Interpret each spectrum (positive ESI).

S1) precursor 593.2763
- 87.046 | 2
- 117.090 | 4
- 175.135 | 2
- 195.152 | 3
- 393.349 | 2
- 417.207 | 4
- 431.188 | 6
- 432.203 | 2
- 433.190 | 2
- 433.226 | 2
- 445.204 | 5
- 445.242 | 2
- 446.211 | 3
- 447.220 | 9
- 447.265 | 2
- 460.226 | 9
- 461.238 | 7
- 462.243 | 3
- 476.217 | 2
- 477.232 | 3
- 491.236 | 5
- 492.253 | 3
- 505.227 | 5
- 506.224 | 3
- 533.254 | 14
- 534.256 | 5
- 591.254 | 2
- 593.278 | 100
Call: Best ion formula, uncertain: C35H37N4O5+. It comes off at 444 s.
Annotated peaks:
- 593.278 = precursor
- 533.254 = C33H33N4O3+ (C2H4O2 lost)
- 492.253 = C33H34NO3+
- 477.232 = C32H31NO3+•
- 476.217 = C27H30N3O5+
- 447.220 = C31H29NO2+•
- 446.211 = C31H28NO2+
- 433.226 = C30H29N2O+
- 433.190 = C29H25N2O2+
- 432.203 = C26H28N2O4+•
- 175.135 = C12H17N+•

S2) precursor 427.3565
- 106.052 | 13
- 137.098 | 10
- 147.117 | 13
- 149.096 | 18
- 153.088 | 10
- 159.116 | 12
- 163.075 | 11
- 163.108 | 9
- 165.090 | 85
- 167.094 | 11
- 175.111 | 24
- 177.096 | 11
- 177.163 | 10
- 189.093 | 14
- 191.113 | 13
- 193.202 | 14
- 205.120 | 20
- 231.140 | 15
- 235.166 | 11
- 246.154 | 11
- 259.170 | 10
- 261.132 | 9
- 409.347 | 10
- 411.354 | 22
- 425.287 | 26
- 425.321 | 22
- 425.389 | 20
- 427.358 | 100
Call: Best ion formula, uncertain: C29H47O2+. It comes off at 444 s.

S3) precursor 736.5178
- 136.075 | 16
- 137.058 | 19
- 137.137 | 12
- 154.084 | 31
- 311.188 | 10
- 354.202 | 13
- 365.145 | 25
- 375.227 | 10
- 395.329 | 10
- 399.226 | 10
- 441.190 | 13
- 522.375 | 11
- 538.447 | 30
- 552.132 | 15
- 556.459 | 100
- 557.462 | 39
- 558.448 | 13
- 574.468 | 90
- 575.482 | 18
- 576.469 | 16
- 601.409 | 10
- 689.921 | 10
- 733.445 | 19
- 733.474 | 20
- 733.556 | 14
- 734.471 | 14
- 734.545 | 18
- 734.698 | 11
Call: Composition C36H75NNaO12+; not identified further. Another ion of the same compound would help confirm this. It comes off at 445 s.

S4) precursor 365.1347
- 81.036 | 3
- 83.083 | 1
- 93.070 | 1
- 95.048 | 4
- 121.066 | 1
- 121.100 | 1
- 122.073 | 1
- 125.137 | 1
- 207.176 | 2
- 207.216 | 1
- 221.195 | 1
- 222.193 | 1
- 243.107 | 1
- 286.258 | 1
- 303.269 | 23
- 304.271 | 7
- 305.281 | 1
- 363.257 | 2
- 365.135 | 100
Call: Best ion formula, uncertain: C20H22NaO5+. A better scan would help confirm this. It comes off at 447 s.

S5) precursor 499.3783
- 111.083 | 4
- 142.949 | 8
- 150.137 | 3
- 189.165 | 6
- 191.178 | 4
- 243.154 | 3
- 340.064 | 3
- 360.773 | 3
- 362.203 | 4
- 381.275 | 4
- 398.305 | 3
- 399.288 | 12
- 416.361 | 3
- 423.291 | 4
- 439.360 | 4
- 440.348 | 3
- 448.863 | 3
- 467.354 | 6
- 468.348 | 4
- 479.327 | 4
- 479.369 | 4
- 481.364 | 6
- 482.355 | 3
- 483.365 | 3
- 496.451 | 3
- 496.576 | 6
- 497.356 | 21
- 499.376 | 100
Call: Best ion formula, uncertain: C32H51O4+. It comes off at 447 s.

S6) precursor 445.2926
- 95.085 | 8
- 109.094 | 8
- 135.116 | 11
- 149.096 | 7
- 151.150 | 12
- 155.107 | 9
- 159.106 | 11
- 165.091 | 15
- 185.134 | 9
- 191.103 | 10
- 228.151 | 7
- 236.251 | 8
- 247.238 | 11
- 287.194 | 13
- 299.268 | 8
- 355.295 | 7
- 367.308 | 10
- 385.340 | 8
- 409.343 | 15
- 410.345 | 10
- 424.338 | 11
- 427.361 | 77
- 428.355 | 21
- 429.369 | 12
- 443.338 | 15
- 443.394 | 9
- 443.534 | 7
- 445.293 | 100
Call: By mass alone: 155.107 C9H15O2+, 149.096 C10H13O+, 135.116 C10H15+, 95.085 C7H11+. Formula: undetermined. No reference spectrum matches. It comes off at 447 s.

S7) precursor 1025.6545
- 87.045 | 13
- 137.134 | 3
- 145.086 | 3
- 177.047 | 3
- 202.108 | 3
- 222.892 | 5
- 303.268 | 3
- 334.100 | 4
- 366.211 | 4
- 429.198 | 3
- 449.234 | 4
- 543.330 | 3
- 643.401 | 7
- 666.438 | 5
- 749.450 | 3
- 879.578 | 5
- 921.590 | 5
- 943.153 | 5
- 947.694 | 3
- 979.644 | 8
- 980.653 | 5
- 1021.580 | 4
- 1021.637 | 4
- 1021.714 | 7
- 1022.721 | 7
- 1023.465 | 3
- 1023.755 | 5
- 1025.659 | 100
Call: By mass alone: 145.086 C7H13O3+. Formula: undetermined. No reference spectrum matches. It comes off at 448 s.

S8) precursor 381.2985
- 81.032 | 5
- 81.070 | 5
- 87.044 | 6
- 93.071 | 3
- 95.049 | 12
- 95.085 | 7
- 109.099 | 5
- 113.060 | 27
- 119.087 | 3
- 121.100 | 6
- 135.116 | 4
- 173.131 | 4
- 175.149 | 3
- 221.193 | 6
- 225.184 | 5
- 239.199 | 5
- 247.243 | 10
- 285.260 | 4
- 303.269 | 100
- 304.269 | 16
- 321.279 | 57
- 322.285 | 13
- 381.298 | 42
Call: Best ion formula, uncertain: C23H41O4+. A better scan would help confirm this. It comes off at 449 s.
Annotated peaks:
- 381.298 = precursor
- 321.279 = C21H37O2+ (C2H4O2 lost)
- 303.269 = C21H35O+ (C2H6O3 lost)
- 247.243 = C18H31+
- 225.184 = C14H25O2+
- 121.100 = C9H13+
- 113.060 = C6H9O2+
- 95.085 = C7H11+
- 95.049 = C6H7O+
- 87.044 = C4H7O2+
- 81.070 = C6H9+

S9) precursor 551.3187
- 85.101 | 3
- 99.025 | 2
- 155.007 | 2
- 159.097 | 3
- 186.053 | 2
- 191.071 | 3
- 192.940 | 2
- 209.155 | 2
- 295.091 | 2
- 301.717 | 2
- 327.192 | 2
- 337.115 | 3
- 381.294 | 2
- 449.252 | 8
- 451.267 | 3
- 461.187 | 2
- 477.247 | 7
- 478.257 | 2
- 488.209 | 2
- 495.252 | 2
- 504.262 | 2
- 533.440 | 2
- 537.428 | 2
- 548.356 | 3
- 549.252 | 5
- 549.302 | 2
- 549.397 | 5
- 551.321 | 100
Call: Best ion formula, uncertain: C28H48NaO9+. Another ion of the same compound would help confirm this. It comes off at 451 s.

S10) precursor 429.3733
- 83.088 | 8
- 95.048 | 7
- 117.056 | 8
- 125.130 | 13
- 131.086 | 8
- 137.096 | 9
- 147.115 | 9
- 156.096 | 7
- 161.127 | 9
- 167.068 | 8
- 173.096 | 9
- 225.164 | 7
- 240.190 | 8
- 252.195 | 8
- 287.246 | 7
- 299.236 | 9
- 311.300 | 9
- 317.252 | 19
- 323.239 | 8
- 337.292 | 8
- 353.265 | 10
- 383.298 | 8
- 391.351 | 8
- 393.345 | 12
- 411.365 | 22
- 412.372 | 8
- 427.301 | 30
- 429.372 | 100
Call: Best ion formula, uncertain: C29H49O2+. It comes off at 452 s.

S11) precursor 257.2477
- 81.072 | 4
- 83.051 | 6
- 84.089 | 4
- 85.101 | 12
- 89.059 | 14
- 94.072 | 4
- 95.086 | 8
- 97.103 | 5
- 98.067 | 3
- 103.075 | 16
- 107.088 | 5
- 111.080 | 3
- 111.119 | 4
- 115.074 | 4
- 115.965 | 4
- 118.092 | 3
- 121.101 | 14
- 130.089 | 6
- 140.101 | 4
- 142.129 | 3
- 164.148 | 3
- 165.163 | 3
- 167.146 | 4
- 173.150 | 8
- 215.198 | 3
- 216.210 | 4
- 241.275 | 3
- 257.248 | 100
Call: Composition C16H33O2+; not identified further. It comes off at 452 s.

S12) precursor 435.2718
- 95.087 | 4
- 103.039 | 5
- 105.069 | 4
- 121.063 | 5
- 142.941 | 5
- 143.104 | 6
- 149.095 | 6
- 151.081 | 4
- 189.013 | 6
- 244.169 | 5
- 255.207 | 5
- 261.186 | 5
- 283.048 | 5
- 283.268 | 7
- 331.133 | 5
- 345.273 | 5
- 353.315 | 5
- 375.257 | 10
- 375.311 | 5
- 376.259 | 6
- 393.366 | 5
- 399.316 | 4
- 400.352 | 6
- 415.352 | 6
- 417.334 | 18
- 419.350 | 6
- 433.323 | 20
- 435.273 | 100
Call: Best ion formula, uncertain: C23H40NaO6+. This spectrum alone may not be enough to confirm it. It comes off at 452 s.

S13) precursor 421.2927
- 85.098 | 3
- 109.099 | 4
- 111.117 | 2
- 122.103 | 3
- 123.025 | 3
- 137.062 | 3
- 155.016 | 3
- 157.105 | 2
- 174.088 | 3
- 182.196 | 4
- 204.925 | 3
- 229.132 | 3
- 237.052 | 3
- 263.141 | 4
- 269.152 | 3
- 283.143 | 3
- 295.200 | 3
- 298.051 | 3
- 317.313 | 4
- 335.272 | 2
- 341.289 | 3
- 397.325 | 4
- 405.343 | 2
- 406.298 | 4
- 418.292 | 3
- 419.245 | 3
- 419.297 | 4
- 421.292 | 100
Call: Best ion formula, uncertain: C23H42NaO5+. Another ion of the same compound would help confirm this. It comes off at 453 s.

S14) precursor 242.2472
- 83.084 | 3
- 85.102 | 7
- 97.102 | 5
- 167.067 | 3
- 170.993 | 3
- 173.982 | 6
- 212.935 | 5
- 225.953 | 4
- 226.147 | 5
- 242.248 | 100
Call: Best ion formula, uncertain: C15H32NO+. It comes off at 453 s.

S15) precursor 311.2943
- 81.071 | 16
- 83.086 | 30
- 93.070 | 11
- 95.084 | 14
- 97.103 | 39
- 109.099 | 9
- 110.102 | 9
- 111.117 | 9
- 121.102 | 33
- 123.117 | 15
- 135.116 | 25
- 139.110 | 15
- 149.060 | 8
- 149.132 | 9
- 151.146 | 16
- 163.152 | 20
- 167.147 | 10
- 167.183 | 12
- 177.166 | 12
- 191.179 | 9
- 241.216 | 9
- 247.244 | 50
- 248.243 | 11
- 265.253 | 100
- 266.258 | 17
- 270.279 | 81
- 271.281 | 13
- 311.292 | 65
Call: Mass differences fit C2H6O to 265.253. By mass alone: 123.117 C9H15+, 111.117 C8H15+, 93.070 C7H9+, 83.086 C6H11+. Formula: undetermined. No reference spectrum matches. It comes off at 454 s.

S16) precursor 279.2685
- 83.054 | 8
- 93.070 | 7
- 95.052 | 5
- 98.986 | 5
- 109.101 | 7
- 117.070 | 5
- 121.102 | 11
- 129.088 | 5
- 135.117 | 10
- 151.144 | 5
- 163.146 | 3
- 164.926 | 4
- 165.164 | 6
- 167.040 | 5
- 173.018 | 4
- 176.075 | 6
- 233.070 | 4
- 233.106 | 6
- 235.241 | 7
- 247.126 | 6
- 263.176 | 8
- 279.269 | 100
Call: Composition C19H35O+; not identified further. A better scan would help confirm this. It comes off at 455 s.

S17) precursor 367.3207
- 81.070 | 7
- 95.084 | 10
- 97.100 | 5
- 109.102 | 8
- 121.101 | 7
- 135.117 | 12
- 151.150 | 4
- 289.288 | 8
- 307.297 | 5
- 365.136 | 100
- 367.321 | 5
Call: Best ion formula, uncertain: C23H43O3+. Another ion of the same compound would help confirm this. Much of the strong signal is not assigned to this ion. It comes off at 457 s.

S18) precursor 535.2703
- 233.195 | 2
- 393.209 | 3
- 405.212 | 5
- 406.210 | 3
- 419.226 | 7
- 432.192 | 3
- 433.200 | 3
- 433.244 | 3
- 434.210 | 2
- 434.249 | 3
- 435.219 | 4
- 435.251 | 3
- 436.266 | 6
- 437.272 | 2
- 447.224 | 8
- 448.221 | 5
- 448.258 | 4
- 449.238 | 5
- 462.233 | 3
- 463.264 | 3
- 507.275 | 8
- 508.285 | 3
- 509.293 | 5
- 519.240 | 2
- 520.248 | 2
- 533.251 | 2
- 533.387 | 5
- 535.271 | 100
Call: Mass differences fit CO to 507.275. Formula: undetermined. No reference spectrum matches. It comes off at 457 s.

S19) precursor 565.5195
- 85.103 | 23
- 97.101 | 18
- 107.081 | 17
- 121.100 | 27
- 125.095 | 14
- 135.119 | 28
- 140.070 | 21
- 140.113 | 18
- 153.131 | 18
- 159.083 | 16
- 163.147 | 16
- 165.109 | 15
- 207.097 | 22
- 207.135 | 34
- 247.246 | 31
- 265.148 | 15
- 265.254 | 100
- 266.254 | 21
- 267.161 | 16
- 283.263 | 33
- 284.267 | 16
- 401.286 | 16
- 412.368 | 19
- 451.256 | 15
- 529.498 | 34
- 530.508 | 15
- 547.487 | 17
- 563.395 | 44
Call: Best ion formula, uncertain: C36H69O4+. It comes off at 460 s.

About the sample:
Source: Homo sapiens
Acquired on: maXis
Preparation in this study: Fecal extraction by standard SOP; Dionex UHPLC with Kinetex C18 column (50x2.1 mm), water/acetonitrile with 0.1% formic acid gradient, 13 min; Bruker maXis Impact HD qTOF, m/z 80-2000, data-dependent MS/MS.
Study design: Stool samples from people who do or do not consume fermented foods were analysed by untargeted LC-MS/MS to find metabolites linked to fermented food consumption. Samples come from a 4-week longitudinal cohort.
This injection: material: feces
Study: Danone fermentation study
